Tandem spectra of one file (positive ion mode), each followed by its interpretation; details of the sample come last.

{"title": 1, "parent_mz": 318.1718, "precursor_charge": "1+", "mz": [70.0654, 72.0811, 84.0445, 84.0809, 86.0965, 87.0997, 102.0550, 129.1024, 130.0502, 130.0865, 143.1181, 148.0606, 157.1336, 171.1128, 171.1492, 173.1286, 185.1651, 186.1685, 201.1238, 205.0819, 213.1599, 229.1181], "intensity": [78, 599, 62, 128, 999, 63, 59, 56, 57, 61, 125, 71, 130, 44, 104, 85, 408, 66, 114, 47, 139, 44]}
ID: Low-mass fragments fit 130.0502 C5H8NO3+, 102.0550 C4H8NO2+, 86.0965 C5H12N+, 84.0809 C5H10N+, 84.0445 C4H6NO+, 72.0811 C4H10N+, 70.0654 C4H8N+. Commonly read as 86.0965 (leucine or isoleucine immonium), though other structures fit. No confident formula. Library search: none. RT = 0.6 min

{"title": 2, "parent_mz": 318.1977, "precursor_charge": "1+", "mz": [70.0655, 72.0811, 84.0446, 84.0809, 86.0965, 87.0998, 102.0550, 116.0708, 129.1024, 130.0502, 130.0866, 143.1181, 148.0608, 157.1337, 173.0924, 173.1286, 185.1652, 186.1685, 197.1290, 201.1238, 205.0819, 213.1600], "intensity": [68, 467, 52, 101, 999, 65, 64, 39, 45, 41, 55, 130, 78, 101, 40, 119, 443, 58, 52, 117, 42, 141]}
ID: Low-mass fragments fit 102.0550 C4H8NO2+, 86.0965 C5H12N+, 84.0809 C5H10N+, 84.0446 C4H6NO+, 72.0811 C4H10N+, 70.0655 C4H8N+. Commonly read as 86.0965 (leucine or isoleucine immonium), though other structures fit. No confident formula. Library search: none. RT = 0.6 min

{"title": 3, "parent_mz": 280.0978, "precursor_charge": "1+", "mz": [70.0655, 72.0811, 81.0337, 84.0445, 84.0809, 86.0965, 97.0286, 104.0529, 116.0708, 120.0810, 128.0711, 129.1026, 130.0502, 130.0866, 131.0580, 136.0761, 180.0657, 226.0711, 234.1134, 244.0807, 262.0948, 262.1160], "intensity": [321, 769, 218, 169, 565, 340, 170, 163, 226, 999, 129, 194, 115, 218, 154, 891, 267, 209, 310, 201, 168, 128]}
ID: Low-mass fragments fit 130.0502 C5H8NO3+, 116.0708 C5H10NO2+, 86.0965 C5H12N+, 84.0809 C5H10N+, 84.0445 C4H6NO+, 72.0811 C4H10N+, 70.0655 C4H8N+. Commonly read as 86.0965 (leucine or isoleucine immonium), 84.0809 (lysine or pipecolate immonium), 84.0445 (glutamate or glutamine fragment), though other structures fit. Formula candidates: C17H14NO3+, score 0.21; C14H18NO3S+, score 0.14. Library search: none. RT = 0.6 min

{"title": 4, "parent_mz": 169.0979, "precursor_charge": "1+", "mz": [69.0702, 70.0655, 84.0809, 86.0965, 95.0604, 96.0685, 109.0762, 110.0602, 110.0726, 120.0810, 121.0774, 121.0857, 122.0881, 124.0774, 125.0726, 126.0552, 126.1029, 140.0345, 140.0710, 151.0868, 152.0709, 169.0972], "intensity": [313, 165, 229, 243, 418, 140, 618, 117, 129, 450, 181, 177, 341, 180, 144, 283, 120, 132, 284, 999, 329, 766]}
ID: Ion C8H13N2O2+, likely [M+H]+ of C8H12N2O2; structure open. RT = 0.6 min.
Peak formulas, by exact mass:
- 69.0702: C5H9+ loss of C3H4N2O2
- 70.0655: C4H8N+ loss of C4H5NO2
- 84.0809: C5H10N+ loss of C3H3NO2
- 86.0965: C5H12N+ loss of C3HNO2
- 95.0604: C5H7N2+ loss of C3H6O2
- 109.0762: C6H9N2+ loss of C2H4O2
- 110.0602: C6H8NO+ loss of C2H5NO
- 121.0774: C7H9N2+ loss of CH4O2
- 126.0552: C6H8NO2+ loss of C2H5N
- 140.0710: C7H10NO2+ loss of CH3N
- 151.0868: C8H11N2O+ loss of H2O
- 152.0709: C8H10NO2+ loss of NH3
- 169.0972: C8H13N2O2+ precursor

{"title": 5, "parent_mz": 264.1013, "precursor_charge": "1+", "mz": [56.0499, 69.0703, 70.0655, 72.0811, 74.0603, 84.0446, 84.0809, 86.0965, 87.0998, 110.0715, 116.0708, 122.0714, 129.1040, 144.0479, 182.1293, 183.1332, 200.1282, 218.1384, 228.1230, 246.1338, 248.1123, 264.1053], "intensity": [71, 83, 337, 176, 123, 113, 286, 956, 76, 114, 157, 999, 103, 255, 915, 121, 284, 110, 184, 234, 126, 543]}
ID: Low-mass fragments fit 116.0708 C5H10NO2+, 86.0965 C5H12N+, 84.0809 C5H10N+, 84.0446 C4H6NO+, 74.0603 C3H8NO+, 72.0811 C4H10N+, 70.0655 C4H8N+, 69.0703 C5H9+, 56.0499 C3H6N+. Commonly read as 86.0965 (leucine or isoleucine immonium), 84.0809 (lysine or pipecolate immonium), 70.0655 (proline immonium), though other structures fit. No confident formula. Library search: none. RT = 0.8 min

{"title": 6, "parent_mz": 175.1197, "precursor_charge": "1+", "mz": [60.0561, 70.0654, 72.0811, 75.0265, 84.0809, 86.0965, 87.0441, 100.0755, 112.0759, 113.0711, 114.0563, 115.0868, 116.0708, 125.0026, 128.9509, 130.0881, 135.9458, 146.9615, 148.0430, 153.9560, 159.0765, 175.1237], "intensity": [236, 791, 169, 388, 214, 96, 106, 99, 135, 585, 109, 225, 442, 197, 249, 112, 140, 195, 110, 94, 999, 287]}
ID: Ion formula C6H15N4O2+; adduct and structure open. RT = 0.9 min.
Peak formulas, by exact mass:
- 70.0654: C4H8N+ loss of C2H7N3O2
- 72.0811: C4H10N+ loss of C2H5N3O2
- 84.0809: C5H10N+ loss of CH5N3O2
- 86.0965: C5H12N+ loss of CH3N3O2
- 87.0441: C4H7O2+ loss of C2H8N4
- 100.0755: C5H10NO+ loss of CH5N3O
- 113.0711: C5H9N2O+ loss of CH6N2O
- 114.0563: C5H8NO2+ loss of CH7N3
- 115.0868: C5H11N2O+ loss of CH4N2O
- 116.0708: C5H10NO2+ loss of CH5N3

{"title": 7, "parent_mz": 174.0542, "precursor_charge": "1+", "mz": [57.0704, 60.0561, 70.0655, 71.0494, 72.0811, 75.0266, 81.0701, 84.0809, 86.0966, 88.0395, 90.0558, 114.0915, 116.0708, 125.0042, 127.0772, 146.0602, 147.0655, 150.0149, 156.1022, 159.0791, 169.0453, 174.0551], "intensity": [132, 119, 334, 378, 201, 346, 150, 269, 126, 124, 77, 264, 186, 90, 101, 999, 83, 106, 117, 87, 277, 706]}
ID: Ion formula probably C10H8NO2+. RT = 1.3 min

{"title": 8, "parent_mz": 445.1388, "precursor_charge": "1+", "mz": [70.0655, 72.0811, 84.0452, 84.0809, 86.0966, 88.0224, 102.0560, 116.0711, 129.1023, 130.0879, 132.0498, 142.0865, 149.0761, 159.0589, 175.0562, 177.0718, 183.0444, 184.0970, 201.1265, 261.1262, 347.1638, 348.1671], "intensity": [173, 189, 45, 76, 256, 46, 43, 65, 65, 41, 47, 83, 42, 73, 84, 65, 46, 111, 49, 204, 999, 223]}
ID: Ion C15H30N2O9PS+, likely [M+H]+ of C15H29N2O9PS; structure open. RT = 1.3 min.
Peak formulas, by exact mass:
- 70.0655: C4H8N+
- 72.0811: C4H10N+
- 84.0452: C4H6NO+
- 84.0809: C5H10N+
- 86.0966: C5H12N+
- 88.0224: C3H6NS+
- 102.0560: C4H8NO2+
- 116.0711: C5H10NO2+
- 129.1023: C6H13N2O+
- 142.0865: C7H12NO2+
- 159.0589: C6H11N2OS+
- 175.0562: C11H11S+
- 177.0718: C11H13S+
- 184.0970: C9H14NO3+
- 201.1265: C14H17O+
- 347.1638: C15H27N2O5S+ loss of H3PO4

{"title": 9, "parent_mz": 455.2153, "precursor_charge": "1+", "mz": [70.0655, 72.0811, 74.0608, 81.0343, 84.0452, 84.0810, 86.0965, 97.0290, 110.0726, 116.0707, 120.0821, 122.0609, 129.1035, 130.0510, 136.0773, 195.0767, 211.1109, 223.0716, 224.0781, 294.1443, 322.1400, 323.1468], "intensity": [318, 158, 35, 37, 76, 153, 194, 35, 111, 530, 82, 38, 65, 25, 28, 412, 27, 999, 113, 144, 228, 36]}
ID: Ion formula probably C20H31N4O8+. The call may need more than this one scan. RT = 1.3 min.
Peak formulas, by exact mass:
- 70.0655: C4H8N+
- 72.0811: C4H10N+
- 84.0452: C4H6NO+
- 84.0810: C5H10N+
- 86.0965: C5H12N+
- 116.0707: C5H10NO2+
- 120.0821: C8H10N+
- 129.1035: C6H13N2O+
- 195.0767: C9H11N2O3+
- 223.0716: C10H11N2O4+
- 224.0781: C7H14NO7+
- 294.1443: C14H20N3O4+ loss of C6H11NO4
- 322.1400: C15H20N3O5+ loss of C5H11NO3

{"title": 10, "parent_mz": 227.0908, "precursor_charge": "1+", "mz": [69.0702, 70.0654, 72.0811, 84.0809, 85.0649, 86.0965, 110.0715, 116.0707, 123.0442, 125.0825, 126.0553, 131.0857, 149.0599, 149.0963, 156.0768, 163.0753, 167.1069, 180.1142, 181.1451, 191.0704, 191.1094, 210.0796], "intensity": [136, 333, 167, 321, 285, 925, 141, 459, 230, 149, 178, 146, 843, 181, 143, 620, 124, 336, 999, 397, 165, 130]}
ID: Mass differences fit 2 H2O to 191.0704, CH2O2 + H2O to 163.0753. Low-mass fragments fit 116.0707 C5H10NO2+, 84.0809 C5H10N+, 72.0811 C4H10N+, 70.0654 C4H8N+, 69.0702 C5H9+. Commonly read as 84.0809 (lysine or pipecolate immonium), 70.0654 (proline immonium), though other structures fit. No confident formula. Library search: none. RT = 1.5 min

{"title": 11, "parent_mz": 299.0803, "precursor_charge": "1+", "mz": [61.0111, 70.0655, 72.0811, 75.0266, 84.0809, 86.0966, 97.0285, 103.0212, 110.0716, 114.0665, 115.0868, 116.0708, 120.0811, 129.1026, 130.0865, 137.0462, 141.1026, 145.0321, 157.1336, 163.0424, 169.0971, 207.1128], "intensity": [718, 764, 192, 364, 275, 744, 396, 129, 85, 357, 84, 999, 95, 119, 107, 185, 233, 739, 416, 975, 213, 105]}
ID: [M+H]+ of C11H14N4O4S; best candidate, uncertain: 5'-Methylthioinosine, CSCC1OC(n2cnc3c(=O)[nH]cnc32)C(O)C1O. Likely class: 5'-deoxyribonucleosides. RT = 1.5 min.
Structure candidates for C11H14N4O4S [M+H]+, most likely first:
- 5'-Methylthioinosine, CSCC1OC(n2cnc3c(=O)[nH]cnc32)C(O)C1O, p=0.67
- CSC1OC(Cn2cnc3c(=O)[nH]cnc32)C(O)C1O, p=0.06
- not listed, p=0.27
Peak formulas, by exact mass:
- 61.0111: C2H5S+
- 70.0655: C4H8N+
- 72.0811: C4H10N+
- 75.0266: C3H7S+
- 84.0809: C5H10N+
- 86.0966: C5H12N+
- 97.0285: C5H5O2+
- 103.0212: C4H7OS+ loss of C7H8N4O3
- 110.0716: C5H8N3+ loss of C6H7NO4S
- 114.0665: C4H8N3O+ loss of C7H7NO3S
- 115.0868: C5H11N2O+ loss of C6H4N2O3S
- 116.0708: C5H10NO2+ loss of C6H5N3O2S
- 120.0811: C8H10N+ loss of C3H5N3O4S
- 130.0865: C6H12NO2+ loss of C5H3N3O2S
- 137.0462: C5H5N4O+ loss of C6H10O3S
- 141.1026: C7H13N2O+ loss of C4H2N2O3S
- 145.0321: C6H9O2S+ loss of C5H6N4O2
- 163.0424: C6H11O3S+ loss of C5H4N4O
- 169.0971: C8H13N2O2+ loss of C3H2N2O2S
- 207.1128: C11H15N2O2+ loss of N2O2S

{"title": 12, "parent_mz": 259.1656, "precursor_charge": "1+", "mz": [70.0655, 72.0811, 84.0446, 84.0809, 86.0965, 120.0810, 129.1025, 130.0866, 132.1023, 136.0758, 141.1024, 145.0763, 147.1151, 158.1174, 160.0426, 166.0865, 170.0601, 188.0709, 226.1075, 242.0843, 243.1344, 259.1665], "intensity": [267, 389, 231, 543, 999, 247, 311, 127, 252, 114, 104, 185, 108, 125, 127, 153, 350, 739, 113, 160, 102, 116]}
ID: Ion formula probably C12H23N2O4+. The call may need more than this one scan. RT = 1.6 min.
Peak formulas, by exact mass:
- 70.0655: C4H8N+ loss of C8H15NO4
- 72.0811: C4H10N+ loss of C8H13NO4
- 84.0446: C4H6NO+ loss of C8H17NO3
- 84.0809: C5H10N+ loss of C7H13NO4
- 86.0965: C5H12N+ loss of C7H11NO4
- 120.0810: C8H10N+ loss of C4H13NO4
- 129.1025: C6H13N2O+ loss of C6H10O3
- 130.0866: C6H12NO2+ loss of C6H11NO2
- 132.1023: C6H14NO2+ loss of C6H9NO2
- 136.0758: C8H10NO+ loss of C4H13NO3
- 141.1024: C7H13N2O+ loss of C5H10O3
- 145.0763: C9H9N2+ loss of C3H14O4
- 158.1174: C8H16NO2+ loss of C4H7NO2
- 166.0865: C9H12NO2+ loss of C3H11NO2
- 243.1344: C11H19N2O4+ loss of CH4
- 259.1665: C12H23N2O4+ precursor

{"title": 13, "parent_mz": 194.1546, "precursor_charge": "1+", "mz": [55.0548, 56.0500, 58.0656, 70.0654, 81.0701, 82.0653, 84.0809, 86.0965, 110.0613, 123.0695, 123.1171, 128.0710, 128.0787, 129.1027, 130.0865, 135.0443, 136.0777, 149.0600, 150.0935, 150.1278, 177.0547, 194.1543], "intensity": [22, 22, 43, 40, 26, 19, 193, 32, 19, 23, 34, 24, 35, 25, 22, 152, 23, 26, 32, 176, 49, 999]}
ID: Ion formula probably C12H20NO+. The call may need more than this one scan. RT = 1.8 min.
Peak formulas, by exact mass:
- 55.0548: C4H7+ loss of C8H13NO
- 56.0500: C3H6N+ loss of C9H14O
- 58.0656: C3H8N+ loss of C9H12O
- 70.0654: C4H8N+ loss of C8H12O
- 81.0701: C6H9+ loss of C6H11NO
- 82.0653: C5H8N+ loss of C7H12O
- 84.0809: C5H10N+ loss of C7H10O
- 86.0965: C5H12N+ loss of C7H8O
- 110.0613: C6H8NO+ loss of C6H12
- 123.1171: C9H15+ loss of C3H5NO
- 150.1278: C10H16N+ loss of C2H4O
- 194.1543: C12H20NO+ precursor

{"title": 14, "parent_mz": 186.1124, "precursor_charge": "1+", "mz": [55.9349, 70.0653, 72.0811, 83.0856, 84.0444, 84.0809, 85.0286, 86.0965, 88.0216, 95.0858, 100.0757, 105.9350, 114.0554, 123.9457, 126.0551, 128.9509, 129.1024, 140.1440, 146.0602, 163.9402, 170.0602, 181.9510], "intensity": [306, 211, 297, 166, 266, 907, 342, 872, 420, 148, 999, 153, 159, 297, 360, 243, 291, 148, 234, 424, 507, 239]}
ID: Ion C9H16NO3+, likely [M+H]+ of C9H15NO3; structure open. RT = 1.8 min.
Peak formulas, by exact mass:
- 70.0653: C4H8N+ loss of C5H8O3
- 72.0811: C4H10N+ loss of C5H6O3
- 83.0856: C6H11+ loss of C3H5NO3
- 84.0444: C4H6NO+ loss of C5H10O2
- 84.0809: C5H10N+ loss of C4H6O3
- 85.0286: C4H5O2+ loss of C5H11NO
- 86.0965: C5H12N+ loss of C4H4O3
- 95.0858: C7H11+ loss of C2H5NO3
- 100.0757: C5H10NO+ loss of C4H6O2
- 114.0554: C5H8NO2+ loss of C4H8O
- 126.0551: C6H8NO2+ loss of C3H8O

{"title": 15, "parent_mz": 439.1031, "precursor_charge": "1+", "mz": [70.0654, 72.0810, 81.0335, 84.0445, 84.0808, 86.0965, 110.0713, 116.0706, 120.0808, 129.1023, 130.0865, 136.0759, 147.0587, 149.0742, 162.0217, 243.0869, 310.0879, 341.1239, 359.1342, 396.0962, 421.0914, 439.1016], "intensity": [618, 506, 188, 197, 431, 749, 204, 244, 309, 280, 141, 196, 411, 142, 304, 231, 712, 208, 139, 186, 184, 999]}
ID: Mass differences fit H2O to 421.0914, HNCO to 396.0962. Low-mass fragments fit 120.0808 C8H10N+, 116.0706 C5H10NO2+, 86.0965 C5H12N+, 84.0808 C5H10N+, 84.0445 C4H6NO+, 72.0810 C4H10N+, 70.0654 C4H8N+. Commonly read as 120.0808 (phenylalanine immonium), 86.0965 (leucine or isoleucine immonium), 84.0808 (lysine or pipecolate immonium), though other structures fit. No confident formula. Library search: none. RT = 1.9 min

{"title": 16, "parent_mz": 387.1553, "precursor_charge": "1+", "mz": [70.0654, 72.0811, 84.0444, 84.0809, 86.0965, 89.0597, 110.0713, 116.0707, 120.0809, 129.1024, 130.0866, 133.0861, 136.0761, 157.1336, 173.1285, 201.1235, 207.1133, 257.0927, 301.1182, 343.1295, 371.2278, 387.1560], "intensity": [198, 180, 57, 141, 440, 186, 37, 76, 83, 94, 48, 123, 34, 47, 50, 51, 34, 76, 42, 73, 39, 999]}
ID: Ion formula probably C20H23N2O6+. This ion alone may not settle the call. RT = 2.1 min.
Peak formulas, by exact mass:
- 70.0654: C4H8N+
- 72.0811: C4H10N+
- 84.0444: C4H6NO+
- 84.0809: C5H10N+
- 86.0965: C5H12N+
- 89.0597: C4H9O2+
- 116.0707: C5H10NO2+
- 120.0809: C8H10N+
- 129.1024: C6H13N2O+
- 130.0866: C6H12NO2+
- 133.0861: C6H13O3+
- 136.0761: C8H10NO+
- 157.1336: C8H17N2O+
- 173.1285: C8H17N2O2+
- 201.1235: C9H17N2O3+ loss of C11H6O3
- 207.1133: C11H15N2O2+ loss of C9H8O4
- 257.0927: C14H13N2O3+ loss of C6H10O3
- 301.1182: C16H17N2O4+ loss of C4H6O2
- 343.1295: C18H19N2O5+ loss of C2H4O
- 387.1560: C20H23N2O6+ precursor

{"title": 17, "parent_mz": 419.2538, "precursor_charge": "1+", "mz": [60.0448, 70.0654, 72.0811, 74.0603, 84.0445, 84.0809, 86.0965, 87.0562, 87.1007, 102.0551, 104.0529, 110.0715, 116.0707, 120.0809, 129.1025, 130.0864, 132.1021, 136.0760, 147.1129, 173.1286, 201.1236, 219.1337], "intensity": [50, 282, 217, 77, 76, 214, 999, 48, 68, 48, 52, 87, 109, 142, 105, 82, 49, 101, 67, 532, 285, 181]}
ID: Ion formula probably C18H35N4O7+. RT = 2.1 min.
Peak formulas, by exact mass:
- 60.0448: C2H6NO+
- 70.0654: C4H8N+
- 72.0811: C4H10N+
- 74.0603: C3H8NO+
- 84.0445: C4H6NO+
- 84.0809: C5H10N+
- 86.0965: C5H12N+
- 87.0562: C3H7N2O+
- 102.0551: C4H8NO2+
- 110.0715: C5H8N3+
- 116.0707: C5H10NO2+
- 120.0809: C8H10N+
- 129.1025: C6H13N2O+
- 130.0864: C6H12NO2+
- 132.1021: C6H14NO2+
- 136.0760: C8H10NO+
- 147.1129: C6H15N2O2+
- 173.1286: C8H17N2O2+
- 201.1236: C9H17N2O3+
- 219.1337: C9H19N2O4+

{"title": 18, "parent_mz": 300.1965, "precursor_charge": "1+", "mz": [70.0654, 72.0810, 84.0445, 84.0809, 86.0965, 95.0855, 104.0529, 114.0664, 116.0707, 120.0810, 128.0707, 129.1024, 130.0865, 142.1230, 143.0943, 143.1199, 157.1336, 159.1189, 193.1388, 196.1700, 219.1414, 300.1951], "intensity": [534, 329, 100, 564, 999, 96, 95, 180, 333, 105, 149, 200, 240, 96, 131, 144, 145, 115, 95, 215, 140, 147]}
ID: Low-mass fragments fit 120.0810 C8H10N+, 116.0707 C5H10NO2+, 95.0855 C7H11+, 86.0965 C5H12N+, 84.0809 C5H10N+, 84.0445 C4H6NO+, 72.0810 C4H10N+, 70.0654 C4H8N+. Commonly read as 86.0965 (leucine or isoleucine immonium), 84.0809 (lysine or pipecolate immonium), 70.0654 (proline immonium), though other structures fit. Formula candidates: C19H26NO2+, score 0.32. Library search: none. RT = 2.1 min

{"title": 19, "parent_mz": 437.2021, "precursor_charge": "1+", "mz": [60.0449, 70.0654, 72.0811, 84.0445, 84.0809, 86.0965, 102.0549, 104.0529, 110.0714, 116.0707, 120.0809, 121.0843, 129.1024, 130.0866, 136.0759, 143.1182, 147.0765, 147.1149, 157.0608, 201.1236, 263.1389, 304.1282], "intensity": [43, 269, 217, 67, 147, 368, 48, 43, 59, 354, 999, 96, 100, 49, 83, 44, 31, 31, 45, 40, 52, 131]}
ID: Low-mass fragments fit 120.0809 C8H10N+, 116.0707 C5H10NO2+, 86.0965 C5H12N+, 84.0809 C5H10N+, 84.0445 C4H6NO+, 72.0811 C4H10N+, 70.0654 C4H8N+. Commonly read as 120.0809 (phenylalanine immonium), 86.0965 (leucine or isoleucine immonium), 70.0654 (proline immonium), though other structures fit. Formula candidates: C20H29N4O7+, score 0.08. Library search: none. RT = 2.1 min

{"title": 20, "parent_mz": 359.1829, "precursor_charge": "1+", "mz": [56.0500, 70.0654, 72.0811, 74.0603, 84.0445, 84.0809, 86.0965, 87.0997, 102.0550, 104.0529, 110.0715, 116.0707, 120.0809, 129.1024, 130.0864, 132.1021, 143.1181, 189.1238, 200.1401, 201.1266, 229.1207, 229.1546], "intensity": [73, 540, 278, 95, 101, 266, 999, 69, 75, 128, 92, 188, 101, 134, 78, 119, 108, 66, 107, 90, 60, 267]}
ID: Low-mass fragments fit 120.0809 C8H10N+, 116.0707 C5H10NO2+, 102.0550 C4H8NO2+, 86.0965 C5H12N+, 84.0809 C5H10N+, 84.0445 C4H6NO+, 74.0603 C3H8NO+, 72.0811 C4H10N+, 70.0654 C4H8N+, 56.0500 C3H6N+. Commonly read as 86.0965 (leucine or isoleucine immonium), 84.0809 (lysine or pipecolate immonium), 70.0654 (proline immonium), though other structures fit. No confident formula. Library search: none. RT = 2.1 min

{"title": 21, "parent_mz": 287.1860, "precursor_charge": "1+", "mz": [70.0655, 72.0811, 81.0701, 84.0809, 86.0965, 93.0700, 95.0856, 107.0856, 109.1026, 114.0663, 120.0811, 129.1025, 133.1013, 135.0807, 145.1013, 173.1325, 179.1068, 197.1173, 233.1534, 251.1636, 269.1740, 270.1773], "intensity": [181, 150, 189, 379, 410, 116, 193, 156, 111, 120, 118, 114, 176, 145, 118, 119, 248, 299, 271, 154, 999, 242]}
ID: Mass differences fit 2 H2O to 251.1636, 3 H2O to 233.1534. Low-mass fragments fit 120.0811 C8H10N+, 109.1026 C8H13+, 107.0856 C8H11+, 95.0856 C7H11+, 93.0700 C7H9+, 86.0965 C5H12N+, 84.0809 C5H10N+, 81.0701 C6H9+, 72.0811 C4H10N+, 70.0655 C4H8N+. Commonly read as 86.0965 (leucine or isoleucine immonium), 84.0809 (lysine or pipecolate immonium), 70.0655 (proline immonium), though other structures fit. Formula candidates: C16H23N4O+, score 0.43. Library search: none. RT = 2.3 min

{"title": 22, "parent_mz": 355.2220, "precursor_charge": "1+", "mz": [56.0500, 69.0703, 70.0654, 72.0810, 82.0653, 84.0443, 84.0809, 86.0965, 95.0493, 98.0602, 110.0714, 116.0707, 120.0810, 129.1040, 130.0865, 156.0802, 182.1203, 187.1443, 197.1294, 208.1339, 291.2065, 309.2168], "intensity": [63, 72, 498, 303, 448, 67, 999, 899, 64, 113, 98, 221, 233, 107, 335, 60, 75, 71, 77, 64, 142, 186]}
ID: Ion C18H31N2O5+, likely [M+H]+ of C18H30N2O5; structure open. RT = 2.4 min.
Peak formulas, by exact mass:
- 56.0500: C3H6N+
- 69.0703: C5H9+
- 70.0654: C4H8N+
- 72.0810: C4H10N+
- 82.0653: C5H8N+
- 84.0443: C4H6NO+
- 84.0809: C5H10N+
- 86.0965: C5H12N+
- 95.0493: C6H7O+
- 98.0602: C5H8NO+
- 116.0707: C5H10NO2+
- 120.0810: C8H10N+
- 130.0865: C6H12NO2+
- 156.0802: C11H10N+ loss of C7H21NO5
- 187.1443: C9H19N2O2+ loss of C9H12O3
- 197.1294: C10H17N2O2+ loss of C8H14O3
- 208.1339: C12H18NO2+ loss of C6H13NO3
- 291.2065: C17H27N2O2+ loss of CH2O2 + H2O
- 309.2168: C17H29N2O3+ loss of CH2O2

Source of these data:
Species: Mus musculus
Acquired on: Q-Exactive
Preparation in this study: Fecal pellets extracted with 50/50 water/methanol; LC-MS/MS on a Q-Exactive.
Extract: 50/50 water/methanol
Time: collection 1
Setting: In chamber
Latitude and longitude as deposited: 32.84 N, 117.26 W
Dose: 6 weeks
Cage: 6
Treatment: intermittent hypoxia (IHH)
Material: feces
Medium: high-fat diet
Genotype: LDLR knockout
Title: Mouse Fecal Metabolites
MassIVE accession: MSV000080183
